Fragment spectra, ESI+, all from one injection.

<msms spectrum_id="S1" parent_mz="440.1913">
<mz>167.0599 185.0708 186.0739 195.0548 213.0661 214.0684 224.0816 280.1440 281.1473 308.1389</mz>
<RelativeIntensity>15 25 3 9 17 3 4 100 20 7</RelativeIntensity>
<label>"C11H7N2+" "C11H9N2O+" "" "C12H7N2O+" "C12H9N2O2+" "" "C13H10N3O+" "" "" ""</label>
</msms>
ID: C22H26N5O5+; most likely C22H25N5O5 as [M+H]+. No structure assigned. Confidence 0.79. Eluted at 306 s.
Structure candidates for C22H25N5O5 [M+H]+, most likely first: CC(C)CC(NC(=O)c1cc2c(cn1)[nH]c1ccccc12)C(=O)NC(CC(N)=O)C(=O)O (in silico), p=0.18 | none of these, p=0.82

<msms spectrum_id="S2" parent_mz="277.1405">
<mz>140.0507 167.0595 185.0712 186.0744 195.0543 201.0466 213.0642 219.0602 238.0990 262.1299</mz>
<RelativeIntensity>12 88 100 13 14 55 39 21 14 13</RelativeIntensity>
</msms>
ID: Best ion formula, uncertain: C14H22NaO4+. Another ion of the same compound would help confirm this. Some main peaks are unassigned, so the spectrum may be mixed. Eluted at 307 s.

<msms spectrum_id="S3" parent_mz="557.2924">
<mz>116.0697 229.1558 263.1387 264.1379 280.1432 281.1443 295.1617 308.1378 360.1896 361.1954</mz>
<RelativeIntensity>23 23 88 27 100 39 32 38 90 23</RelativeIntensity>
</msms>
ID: Fragments with one fitting formula: 116.0697 C5H10NO2+. Formula: undetermined. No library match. Eluted at 308 s.

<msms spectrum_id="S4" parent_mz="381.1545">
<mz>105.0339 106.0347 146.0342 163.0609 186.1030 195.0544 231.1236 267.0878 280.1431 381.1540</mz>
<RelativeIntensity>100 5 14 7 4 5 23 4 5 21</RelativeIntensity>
<label>"C7H5O+" "" "C7H4N3O+" "C7H7N4O+" "" "C12H7N2O+" "C12H15N4O+" "" "C17H18N3O+" "precursor"</label>
</msms>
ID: Best ion formula, uncertain: C20H21N4O4+. Confidence 0.64. Eluted at 311 s.
Structure candidates for C20H20N4O4 [M+H]+, most likely first: CCC(C)C(C(=O)O)N(C(=O)c1ccccc1)C(=O)c1cccc(N=[N+]=[N-])c1 (in silico), p=0.12 | none of these, p=0.88

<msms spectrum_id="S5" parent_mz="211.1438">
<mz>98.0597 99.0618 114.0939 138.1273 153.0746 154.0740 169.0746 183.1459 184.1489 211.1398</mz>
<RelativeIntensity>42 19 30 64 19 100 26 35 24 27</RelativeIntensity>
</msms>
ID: Tentatively Cyclo(proline-leucine), CC(C)CC1NC(=O)C2CCCN2C1=O or a related isomer (C11H18N2O2, [M+H]+). Some main peaks are unassigned, so the spectrum may be mixed. Eluted at 312 s.

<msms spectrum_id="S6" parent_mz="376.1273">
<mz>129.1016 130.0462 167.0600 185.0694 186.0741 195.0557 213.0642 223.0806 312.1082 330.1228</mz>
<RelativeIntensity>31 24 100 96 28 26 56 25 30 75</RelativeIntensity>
<label>"" "" "C11H7N2+" "C11H9N2O+" "" "C12H7N2O+" "C12H9N2O2+" "" "" "C20H16N3O2+ (loss of CH2O2)"</label>
</msms>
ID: C21H18N3O4+; most likely C21H17N3O4 as [M+H]+. No structure assigned. This scan alone may not settle the call. Confidence 0.92. Eluted at 314 s.
Structure candidates for C21H17N3O4 [M+H]+, most likely first: O=C(NC(Cc1ccc(O)cc1)C(=O)O)c1cc2c(cn1)[nH]c1ccccc12, p=0.15 | O=C(NC(Cc1ccc(O)cc1)C(=O)O)c1nccc2c1[nH]c1ccccc12 (in silico), p=0.15 | none of these, p=0.70

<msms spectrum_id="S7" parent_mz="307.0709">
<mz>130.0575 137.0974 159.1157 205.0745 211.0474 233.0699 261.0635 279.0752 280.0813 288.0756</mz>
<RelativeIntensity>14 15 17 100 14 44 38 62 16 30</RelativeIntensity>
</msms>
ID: C17H11N2O4+; most likely C17H10N2O4 as [M+H]+. No structure assigned. Some main peaks are unassigned, so the spectrum may be mixed. Eluted at 315 s.

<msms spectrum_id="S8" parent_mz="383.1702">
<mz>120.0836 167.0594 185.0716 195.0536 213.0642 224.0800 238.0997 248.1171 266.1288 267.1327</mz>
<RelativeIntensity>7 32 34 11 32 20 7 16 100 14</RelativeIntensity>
<label>"" "C11H7N2+" "C11H9N2O+" "" "" "C13H10N3O+" "C14H12N3O+" "C16H14N3+" "C16H16N3O+" ""</label>
</msms>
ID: Tentatively CC(NC(=O)C(NC(=O)c1cc2c(cn1)[nH]c1ccccc12)C(C)C)C(=O)O or a related isomer (C20H22N4O4, [M+H]+). Likely class: Carboxylic acids and derivatives. Confidence 0.63. Eluted at 318 s.
Structure candidates for C20H22N4O4 [M+H]+, most likely first: CC(NC(=O)C(NC(=O)c1cc2c(cn1)[nH]c1ccccc12)C(C)C)C(=O)O, p=0.63 | none of these, p=0.37

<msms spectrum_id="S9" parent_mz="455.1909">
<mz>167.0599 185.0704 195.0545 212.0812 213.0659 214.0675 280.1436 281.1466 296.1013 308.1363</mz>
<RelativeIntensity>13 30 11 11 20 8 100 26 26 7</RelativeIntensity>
<label>"C11H7N2+" "C11H9N2O+" "C12H7N2O+" "C12H10N3O+" "C12H9N2O2+" "" "C17H18N3O+" "" "C16H14N3O3+" ""</label>
</msms>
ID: Best ion formula, uncertain: C23H27N4O6+. Confidence 0.53. Eluted at 320 s.

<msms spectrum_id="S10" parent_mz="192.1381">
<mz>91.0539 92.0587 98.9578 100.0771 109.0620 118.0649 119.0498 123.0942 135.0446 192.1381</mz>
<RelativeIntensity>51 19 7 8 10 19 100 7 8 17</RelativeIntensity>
<label>"C7H7+" "" "" "C5H10NO+ (loss of C7H8)" "" "C8H8N+ (loss of C4H10O)" "C8H7O+ (loss of C4H11N)" "" "" "precursor"</label>
</msms>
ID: Likely DEET, CCN(CC)C(=O)c1cccc(C)c1 (C12H17NO, [M+H]+). Likely class: Benzene and substituted derivatives. This scan alone may not settle the call. Confidence 0.84. Eluted at 321 s.
Structure candidates for C12H17NO [M+H]+, most likely first: DEET, CCN(CC)C(=O)c1cccc(C)c1, p=0.84 | none of these, p=0.16

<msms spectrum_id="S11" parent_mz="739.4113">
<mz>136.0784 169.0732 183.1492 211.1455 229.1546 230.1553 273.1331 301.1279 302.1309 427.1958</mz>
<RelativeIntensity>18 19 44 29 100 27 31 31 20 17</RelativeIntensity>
<label>"" "C6H9N4O2+" "C10H19N2O+" "C11H19N2O2+" "" "" "" "" "" ""</label>
</msms>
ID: C37H55N8O8+; most likely C37H54N8O8 as [M+H]+. No structure assigned. This scan alone may not settle the call. Confidence 0.78. Eluted at 326 s.

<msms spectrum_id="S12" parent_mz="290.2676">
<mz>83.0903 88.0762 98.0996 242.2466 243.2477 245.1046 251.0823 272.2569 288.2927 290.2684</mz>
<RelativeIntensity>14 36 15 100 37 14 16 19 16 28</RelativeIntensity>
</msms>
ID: Best ion formula, uncertain: C16H36NO3+. Some main peaks are unassigned, so the spectrum may be mixed. Eluted at 327 s.

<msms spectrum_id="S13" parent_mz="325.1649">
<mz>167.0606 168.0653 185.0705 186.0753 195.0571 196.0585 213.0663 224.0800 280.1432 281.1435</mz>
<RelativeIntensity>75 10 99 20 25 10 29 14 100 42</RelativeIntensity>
<label>"C11H7N2+" "" "C11H9N2O+" "" "C12H7N2O+" "" "C12H9N2O2+" "C13H10N3O+" "C17H18N3O+ (loss of CH3NO)" ""</label>
</msms>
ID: C18H21N4O2+; most likely C18H20N4O2 as [M+H]+. No structure assigned. Confidence 0.82. Eluted at 330 s.

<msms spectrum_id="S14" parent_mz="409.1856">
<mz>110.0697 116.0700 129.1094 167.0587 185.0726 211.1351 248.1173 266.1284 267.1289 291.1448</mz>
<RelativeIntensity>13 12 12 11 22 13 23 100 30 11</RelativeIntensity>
<label>"C5H8N3+" "C5H10NO2+" "" "C11H7N2+" "C11H9N2O+" "" "C16H14N3+" "C16H16N3O+" "" "C14H19N4O3+"</label>
</msms>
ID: Tentatively CC(C)C(NC(=O)c1cc2c(cn1)[nH]c1ccccc12)C(=O)N1CCCC1C(=O)O or a related isomer (C22H24N4O4, [M+H]+). This scan alone may not settle the call. Confidence 0.56. Eluted at 331 s.
Structure candidates for C22H24N4O4 [M+H]+, most likely first: CC(C)C(NC(=O)c1cc2c(cn1)[nH]c1ccccc12)C(=O)N1CCCC1C(=O)O, p=0.56 | none of these, p=0.44

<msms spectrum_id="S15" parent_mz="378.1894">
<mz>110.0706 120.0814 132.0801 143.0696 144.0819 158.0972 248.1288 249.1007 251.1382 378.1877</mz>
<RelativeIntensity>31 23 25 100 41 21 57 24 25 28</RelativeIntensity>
<label>"" "C8H10N+" "C9H10N+" "C7H11O3+" "C10H10N+" "C11H12N+" "C14H18NO3+" "" "" "precursor"</label>
</msms>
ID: C20H28NO6+; most likely C20H27NO6 as [M+H]+. No structure assigned. This scan alone may not settle the call. Confidence 0.74. Eluted at 334 s.
Structure candidates for C20H27NO6 [M+H]+, most likely first: C=C(C)C(=O)OCC(O)CN(CC(O)COC(=O)C(=C)C)c1ccccc1, p=0.27 | none of these, p=0.73

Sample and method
Source given for the study: environmental samples
MS platform: maXis
Preparation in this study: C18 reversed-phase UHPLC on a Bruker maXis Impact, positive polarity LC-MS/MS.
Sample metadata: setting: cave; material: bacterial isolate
Dataset: Cave Bacteria Metabolic Profiling
